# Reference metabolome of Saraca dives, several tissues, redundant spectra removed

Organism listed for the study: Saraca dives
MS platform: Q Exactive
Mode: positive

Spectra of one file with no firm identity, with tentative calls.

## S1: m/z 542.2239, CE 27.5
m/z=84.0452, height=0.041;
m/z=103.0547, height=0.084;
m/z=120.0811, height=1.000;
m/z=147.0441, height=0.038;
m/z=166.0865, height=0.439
Tentative composition C25H36NO12+.
Peak assignments: 84.0452: C4H6NO+; 103.0547: C8H7+; 120.0811: C8H10N+; 166.0865: C9H12NO2+

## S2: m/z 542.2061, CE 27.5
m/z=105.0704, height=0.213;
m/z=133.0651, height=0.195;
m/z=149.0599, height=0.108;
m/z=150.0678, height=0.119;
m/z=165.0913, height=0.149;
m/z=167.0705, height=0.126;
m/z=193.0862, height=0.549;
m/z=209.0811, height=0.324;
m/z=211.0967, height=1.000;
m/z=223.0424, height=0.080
Tentative composition C25H36NO10S+.
Peak assignments: 105.0704: C8H9+; 133.0651: C9H9O+; 149.0599: C9H9O2+; 150.0678: C9H10O2+•; 165.0913: C10H13O2+; 167.0705: C9H11O3+; 193.0862: C11H13O3+; 209.0811: C11H13O4+; 211.0967: C11H15O4+; 223.0424: C11H11O3S+

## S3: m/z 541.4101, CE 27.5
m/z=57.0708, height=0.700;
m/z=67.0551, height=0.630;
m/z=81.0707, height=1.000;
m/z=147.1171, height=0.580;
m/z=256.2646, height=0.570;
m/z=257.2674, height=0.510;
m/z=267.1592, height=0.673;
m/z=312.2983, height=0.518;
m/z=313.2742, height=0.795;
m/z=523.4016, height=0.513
Low-mass fragments fit 147.1171 C11H15+. Formula: undetermined. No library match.

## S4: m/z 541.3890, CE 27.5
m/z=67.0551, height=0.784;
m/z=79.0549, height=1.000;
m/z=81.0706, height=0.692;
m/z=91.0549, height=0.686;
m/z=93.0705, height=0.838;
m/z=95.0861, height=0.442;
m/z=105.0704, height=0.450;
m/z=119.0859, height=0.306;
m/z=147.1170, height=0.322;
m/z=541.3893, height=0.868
Tentative composition C34H53O5+.
Peak assignments: 67.0551: C5H7+; 79.0549: C6H7+; 81.0706: C6H9+; 91.0549: C7H7+; 93.0705: C7H9+; 95.0861: C7H11+; 105.0704: C8H9+; 119.0859: C9H11+; 147.1170: C11H15+; 541.3893: C34H53O5+ precursor

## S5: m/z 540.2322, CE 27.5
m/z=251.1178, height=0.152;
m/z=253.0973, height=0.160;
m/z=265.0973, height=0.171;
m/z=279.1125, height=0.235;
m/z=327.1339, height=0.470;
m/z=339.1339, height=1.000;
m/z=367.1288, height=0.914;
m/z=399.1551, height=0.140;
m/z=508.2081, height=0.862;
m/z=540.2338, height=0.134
Ranked ion formulas (unconfirmed): C24H40NNaO9P+ (100% of fragment height). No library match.

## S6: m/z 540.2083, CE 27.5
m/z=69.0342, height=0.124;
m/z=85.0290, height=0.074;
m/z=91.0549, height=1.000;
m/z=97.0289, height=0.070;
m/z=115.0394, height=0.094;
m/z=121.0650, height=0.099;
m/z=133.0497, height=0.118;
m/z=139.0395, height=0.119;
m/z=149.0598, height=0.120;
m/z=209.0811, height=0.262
Tentative composition C25H34NO12+.
Peak assignments: 69.0342: C4H5O+; 85.0290: C4H5O2+; 91.0549: C7H7+; 97.0289: C5H5O2+; 115.0394: C5H7O3+; 121.0650: C8H9O+; 133.0497: C5H9O4+; 139.0395: C7H7O3+; 149.0598: C9H9O2+; 209.0811: C11H13O4+

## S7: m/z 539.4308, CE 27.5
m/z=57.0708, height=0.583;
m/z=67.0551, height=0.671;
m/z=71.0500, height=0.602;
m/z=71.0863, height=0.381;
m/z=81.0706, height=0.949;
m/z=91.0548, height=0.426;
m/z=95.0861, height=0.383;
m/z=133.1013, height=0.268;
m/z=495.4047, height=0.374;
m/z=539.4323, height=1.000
Low-mass fragments fit 133.1013 C10H13+, 95.0861 C7H11+, 91.0548 C7H7+. Possible markers: 91.0548 (benzyl or tropylium). Formula: undetermined. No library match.

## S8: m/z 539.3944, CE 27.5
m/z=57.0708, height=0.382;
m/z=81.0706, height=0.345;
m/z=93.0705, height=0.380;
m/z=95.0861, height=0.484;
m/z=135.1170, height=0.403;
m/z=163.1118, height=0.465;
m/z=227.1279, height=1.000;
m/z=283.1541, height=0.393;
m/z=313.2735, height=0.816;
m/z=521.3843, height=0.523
Tentative composition C31H55O7+.
Peak assignments: 57.0708: C4H9+; 81.0706: C6H9+; 93.0705: C7H9+; 95.0861: C7H11+; 135.1170: C10H15+; 163.1118: C11H15O+; 227.1279: C12H19O4+; 283.1541: C15H23O5+; 313.2735: C19H37O3+; 521.3843: C31H53O6+ (H2O lost)

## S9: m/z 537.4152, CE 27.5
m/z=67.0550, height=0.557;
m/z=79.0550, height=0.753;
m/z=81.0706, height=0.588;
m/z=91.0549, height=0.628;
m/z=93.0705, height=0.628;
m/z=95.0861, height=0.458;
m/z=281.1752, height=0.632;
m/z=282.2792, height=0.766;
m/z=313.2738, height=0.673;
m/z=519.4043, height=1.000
Tentative composition C32H57O6+.
Peak assignments: 67.0550: C5H7+; 79.0550: C6H7+; 81.0706: C6H9+; 91.0549: C7H7+; 93.0705: C7H9+; 95.0861: C7H11+; 281.1752: C16H25O4+; 313.2738: C19H37O3+; 519.4043: C32H55O5+ (H2O lost)

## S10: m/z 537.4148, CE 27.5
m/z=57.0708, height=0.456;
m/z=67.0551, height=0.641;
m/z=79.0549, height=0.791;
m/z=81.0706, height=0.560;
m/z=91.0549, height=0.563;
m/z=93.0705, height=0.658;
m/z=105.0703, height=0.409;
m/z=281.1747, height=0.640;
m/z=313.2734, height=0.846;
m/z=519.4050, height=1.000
Tentative composition C32H57O6+.
Peak assignments: 57.0708: C4H9+; 67.0551: C5H7+; 79.0549: C6H7+; 81.0706: C6H9+; 91.0549: C7H7+; 93.0705: C7H9+; 105.0703: C8H9+; 281.1747: C16H25O4+; 313.2734: C19H37O3+; 519.4050: C32H55O5+ (H2O lost)

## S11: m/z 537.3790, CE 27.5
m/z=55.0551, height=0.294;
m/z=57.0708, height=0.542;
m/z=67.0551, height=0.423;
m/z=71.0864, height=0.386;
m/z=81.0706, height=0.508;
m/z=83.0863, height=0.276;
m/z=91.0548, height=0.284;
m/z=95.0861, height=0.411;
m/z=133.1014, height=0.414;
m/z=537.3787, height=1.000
Low-mass fragments fit 133.1014 C10H13+, 95.0861 C7H11+, 91.0548 C7H7+. Possible markers: 91.0548 (benzyl or tropylium). Formula: undetermined. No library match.

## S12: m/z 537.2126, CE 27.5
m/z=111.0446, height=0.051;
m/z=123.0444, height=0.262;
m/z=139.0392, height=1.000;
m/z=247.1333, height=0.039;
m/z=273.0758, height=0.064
Tentative composition C30H33O9+. The call may need more than this one scan.
Peak assignments: 111.0446: C6H7O2+; 123.0444: C7H7O2+; 139.0392: C7H7O3+; 273.0758: C15H13O5+

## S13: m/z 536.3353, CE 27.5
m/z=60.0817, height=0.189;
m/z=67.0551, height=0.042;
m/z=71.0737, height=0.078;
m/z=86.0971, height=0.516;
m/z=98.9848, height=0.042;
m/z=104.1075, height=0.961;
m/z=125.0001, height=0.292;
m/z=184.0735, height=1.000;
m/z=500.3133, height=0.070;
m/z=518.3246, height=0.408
Tentatively the lipid LPC 18:2;O (C26H50NO8P, [M+H]+).
Peak assignments: 60.0817: C3H10N+; 67.0551: C5H7+; 86.0971: C5H12N+; 98.9848: H4O4P+; 104.1075: C5H14NO+; 125.0001: C2H6O4P+; 184.0735: C5H15NO4P+; 500.3133: C26H47NO6P+ (2 H2O lost); 518.3246: C26H49NO7P+ (H2O lost)

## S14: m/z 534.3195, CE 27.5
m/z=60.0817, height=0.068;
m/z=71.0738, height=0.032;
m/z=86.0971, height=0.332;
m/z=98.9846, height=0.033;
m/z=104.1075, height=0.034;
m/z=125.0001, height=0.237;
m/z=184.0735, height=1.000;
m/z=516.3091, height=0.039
Likely the lipid PC 18:2 (C26H48NO8P, [M+H]+).
Peak assignments: 60.0817: C3H10N+; 86.0971: C5H12N+; 125.0001: C2H6O4P+; 184.0735: C5H15NO4P+

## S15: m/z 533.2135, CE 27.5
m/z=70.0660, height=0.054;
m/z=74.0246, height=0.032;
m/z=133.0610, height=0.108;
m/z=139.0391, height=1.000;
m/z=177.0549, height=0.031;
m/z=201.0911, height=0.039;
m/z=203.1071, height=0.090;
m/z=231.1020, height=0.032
Low-mass fragments fit 139.0391 C7H7O3+. Ranked ion formulas (unconfirmed): C26H33N2O10+ (88% of fragment height). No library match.

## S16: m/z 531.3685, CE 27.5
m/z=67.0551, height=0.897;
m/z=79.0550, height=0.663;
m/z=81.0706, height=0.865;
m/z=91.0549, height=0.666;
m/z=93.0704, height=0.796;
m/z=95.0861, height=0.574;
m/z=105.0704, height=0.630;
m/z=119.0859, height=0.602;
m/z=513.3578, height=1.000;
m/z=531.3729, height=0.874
Losses from the precursor: H2O to 513.3578. Low-mass fragments fit 119.0859 C9H11+, 105.0704 C8H9+, 95.0861 C7H11+, 93.0704 C7H9+, 91.0549 C7H7+. Possible markers: 91.0549 (benzyl or tropylium). Formula: undetermined. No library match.

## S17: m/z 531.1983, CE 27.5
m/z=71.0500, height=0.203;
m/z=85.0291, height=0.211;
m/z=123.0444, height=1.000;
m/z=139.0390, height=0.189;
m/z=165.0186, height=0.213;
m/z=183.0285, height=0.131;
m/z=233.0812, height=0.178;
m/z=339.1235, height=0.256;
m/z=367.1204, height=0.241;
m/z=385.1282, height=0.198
Low-mass fragments fit 139.0390 C7H7O3+, 123.0444 C7H7O2+, 85.0291 C4H5O2+. Ranked ion formulas (unconfirmed): C26H31N2O10+ (87% of fragment height). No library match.

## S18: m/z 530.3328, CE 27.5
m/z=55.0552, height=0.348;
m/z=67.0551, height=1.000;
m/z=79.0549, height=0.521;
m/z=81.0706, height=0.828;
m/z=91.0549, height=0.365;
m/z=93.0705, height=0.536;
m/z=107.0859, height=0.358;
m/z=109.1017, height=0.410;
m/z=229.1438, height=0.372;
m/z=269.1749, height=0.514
C27H48NO9+; most likely C27H44O9 as [M+NH4]+. No structure assigned.
Peak assignments: 55.0552: C4H7+; 67.0551: C5H7+; 79.0549: C6H7+; 81.0706: C6H9+; 91.0549: C7H7+; 93.0705: C7H9+; 107.0859: C8H11+; 109.1017: C8H13+; 229.1438: C12H21O4+; 269.1749: C15H25O4+

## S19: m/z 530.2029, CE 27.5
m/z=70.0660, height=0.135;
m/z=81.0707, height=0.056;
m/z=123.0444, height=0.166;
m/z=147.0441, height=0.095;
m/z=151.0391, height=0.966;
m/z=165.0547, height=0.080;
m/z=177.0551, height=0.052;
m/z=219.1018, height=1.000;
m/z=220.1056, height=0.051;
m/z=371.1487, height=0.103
C27H32NO10+; most likely C27H28O10 as [M+NH4]+. No structure assigned.
Peak assignments: 81.0707: C6H9+; 123.0444: C7H7O2+; 147.0441: C9H7O2+; 151.0391: C8H7O3+; 165.0547: C9H9O3+; 177.0551: C10H9O3+; 219.1018: C13H15O3+; 371.1487: C21H23O6+ (C6H9NO4 lost)

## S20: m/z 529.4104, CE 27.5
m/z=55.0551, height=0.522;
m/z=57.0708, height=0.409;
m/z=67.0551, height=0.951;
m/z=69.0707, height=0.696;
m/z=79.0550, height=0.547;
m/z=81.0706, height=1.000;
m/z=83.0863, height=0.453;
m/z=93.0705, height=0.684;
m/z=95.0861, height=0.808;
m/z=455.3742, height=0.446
Tentative composition C30H57O7+.
Peak assignments: 55.0551: C4H7+; 57.0708: C4H9+; 67.0551: C5H7+; 69.0707: C5H9+; 79.0550: C6H7+; 81.0706: C6H9+; 83.0863: C6H11+; 93.0705: C7H9+; 95.0861: C7H11+; 455.3742: C27H51O5+ (C3H6O2 lost)

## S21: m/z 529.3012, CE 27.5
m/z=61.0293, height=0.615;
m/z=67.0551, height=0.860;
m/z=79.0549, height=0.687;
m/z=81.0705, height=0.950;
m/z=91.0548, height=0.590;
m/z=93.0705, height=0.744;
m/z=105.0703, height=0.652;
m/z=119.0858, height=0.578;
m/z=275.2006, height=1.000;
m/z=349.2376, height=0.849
C27H45O10+; most likely C27H44O10 as [M+H]+. No structure assigned. Likely class: Fatty Acyls.
Peak assignments: 61.0293: C2H5O2+; 67.0551: C5H7+; 79.0549: C6H7+; 81.0705: C6H9+; 91.0548: C7H7+; 93.0705: C7H9+; 105.0703: C8H9+; 119.0858: C9H11+; 275.2006: C18H27O2+; 349.2376: C21H33O4+ (C6H12O6 lost)

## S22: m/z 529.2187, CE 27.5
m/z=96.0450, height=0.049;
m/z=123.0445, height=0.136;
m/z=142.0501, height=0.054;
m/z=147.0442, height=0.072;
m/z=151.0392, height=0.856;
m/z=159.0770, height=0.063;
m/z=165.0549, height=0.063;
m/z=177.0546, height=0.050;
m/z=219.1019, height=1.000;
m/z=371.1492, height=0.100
Low-mass fragments fit 159.0770 C6H11N2O3+, 142.0501 C6H8NO3+, 123.0445 C7H7O2+. Ranked ion formulas (unconfirmed): C27H33N2O9+ (98% of fragment height). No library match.

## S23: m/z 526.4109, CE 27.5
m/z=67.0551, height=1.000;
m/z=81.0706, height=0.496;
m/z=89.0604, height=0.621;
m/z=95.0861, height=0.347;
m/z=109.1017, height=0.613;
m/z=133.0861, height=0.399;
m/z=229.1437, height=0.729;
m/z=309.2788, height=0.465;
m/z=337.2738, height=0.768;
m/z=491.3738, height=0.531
Tentative composition C30H56NO6+.
Peak assignments: 67.0551: C5H7+; 81.0706: C6H9+; 95.0861: C7H11+; 109.1017: C8H13+; 229.1437: C12H21O4+; 309.2788: C20H37O2+; 337.2738: C21H37O3+ (C9H19NO3 lost); 491.3738: C30H51O5+ (H2O + NH3 lost)

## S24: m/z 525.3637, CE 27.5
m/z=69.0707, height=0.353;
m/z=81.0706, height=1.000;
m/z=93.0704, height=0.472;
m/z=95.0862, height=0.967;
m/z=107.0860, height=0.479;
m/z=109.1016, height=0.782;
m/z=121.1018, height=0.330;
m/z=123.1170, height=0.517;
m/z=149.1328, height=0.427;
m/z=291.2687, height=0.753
Low-mass fragments fit 149.1328 C11H17+, 123.1170 C9H15+, 121.1018 C9H13+, 109.1016 C8H13+, 107.0860 C8H11+, 95.0862 C7H11+, 93.0704 C7H9+. Formula: undetermined. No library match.

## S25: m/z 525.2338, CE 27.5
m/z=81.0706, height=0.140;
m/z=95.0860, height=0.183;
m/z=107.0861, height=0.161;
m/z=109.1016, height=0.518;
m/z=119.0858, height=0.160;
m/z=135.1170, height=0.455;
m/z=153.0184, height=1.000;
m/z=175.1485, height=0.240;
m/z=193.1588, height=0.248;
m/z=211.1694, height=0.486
C26H37O11+; most likely C26H36O11 as [M+H]+. No structure assigned. Likely class: Fatty Acyls.
Possible structures for C26H36O11 [M+H]+ (probability): CC1=CC(=O)CC(C)(C)C1CCC(C)OC1OC(COC(=O)c2cc(O)c(O)c(O)c2)C(O)C(O)C1O 30%; none of these 70%
Peak assignments: 81.0706: C6H9+; 95.0860: C7H11+; 107.0861: C8H11+; 109.1016: C8H13+; 119.0858: C9H11+; 135.1170: C10H15+; 153.0184: C7H5O4+; 175.1485: C13H19+; 193.1588: C13H21O+; 211.1694: C13H23O2+

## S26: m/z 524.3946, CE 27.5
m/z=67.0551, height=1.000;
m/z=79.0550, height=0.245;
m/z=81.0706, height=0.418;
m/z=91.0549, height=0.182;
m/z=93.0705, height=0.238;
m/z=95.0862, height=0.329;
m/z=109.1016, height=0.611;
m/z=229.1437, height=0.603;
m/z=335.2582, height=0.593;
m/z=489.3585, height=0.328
Tentative composition C30H54NO6+.
Peak assignments: 67.0551: C5H7+; 79.0550: C6H7+; 81.0706: C6H9+; 91.0549: C7H7+; 93.0705: C7H9+; 95.0862: C7H11+; 109.1016: C8H13+; 229.1437: C12H21O4+; 335.2582: C21H35O3+ (C9H19NO3 lost); 489.3585: C30H49O5+ (H2O + NH3 lost)

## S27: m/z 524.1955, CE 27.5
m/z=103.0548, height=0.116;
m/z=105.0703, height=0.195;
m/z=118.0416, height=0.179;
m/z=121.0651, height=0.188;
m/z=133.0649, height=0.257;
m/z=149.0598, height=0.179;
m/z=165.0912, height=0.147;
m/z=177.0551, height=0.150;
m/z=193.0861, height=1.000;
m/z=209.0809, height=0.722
Tentative composition C25H34NO9S+.
Peak assignments: 103.0548: C8H7+; 105.0703: C8H9+; 118.0416: C8H6O+•; 121.0651: C8H9O+; 133.0649: C9H9O+; 149.0598: C9H9O2+; 165.0912: C10H13O2+; 177.0551: C10H9O3+; 193.0861: C11H13O3+; 209.0809: C11H13O4+

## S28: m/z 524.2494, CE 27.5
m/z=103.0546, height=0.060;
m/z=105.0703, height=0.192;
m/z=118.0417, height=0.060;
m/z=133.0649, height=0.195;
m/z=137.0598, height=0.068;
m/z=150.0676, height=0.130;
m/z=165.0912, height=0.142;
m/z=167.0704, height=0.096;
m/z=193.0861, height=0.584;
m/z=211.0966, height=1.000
Tentative composition C26H38NO10+.
Peak assignments: 103.0546: C8H7+; 105.0703: C8H9+; 133.0649: C9H9O+; 137.0598: C8H9O2+; 150.0676: C9H10O2+•; 165.0912: C10H13O2+; 167.0704: C9H11O3+; 193.0861: C11H13O3+; 211.0966: C11H15O4+

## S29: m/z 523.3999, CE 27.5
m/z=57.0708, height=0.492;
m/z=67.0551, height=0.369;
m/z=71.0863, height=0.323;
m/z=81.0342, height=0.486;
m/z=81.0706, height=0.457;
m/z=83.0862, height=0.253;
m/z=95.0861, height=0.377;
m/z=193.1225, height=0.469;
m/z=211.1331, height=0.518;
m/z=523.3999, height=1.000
Tentative composition C31H55O6+.
Peak assignments: 57.0708: C4H9+; 67.0551: C5H7+; 71.0863: C5H11+; 81.0342: C5H5O+; 81.0706: C6H9+; 83.0862: C6H11+; 95.0861: C7H11+; 193.1225: C12H17O2+; 211.1331: C12H19O3+; 523.3999: C31H55O6+ precursor

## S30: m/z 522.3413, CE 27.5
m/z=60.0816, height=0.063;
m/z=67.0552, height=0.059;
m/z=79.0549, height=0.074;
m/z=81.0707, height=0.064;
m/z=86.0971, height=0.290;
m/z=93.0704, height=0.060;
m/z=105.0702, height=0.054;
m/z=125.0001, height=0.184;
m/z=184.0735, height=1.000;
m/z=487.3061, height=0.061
Low-mass fragments fit 105.0702 C8H9+, 93.0704 C7H9+, 86.0971 C5H12N+. Formula: undetermined. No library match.
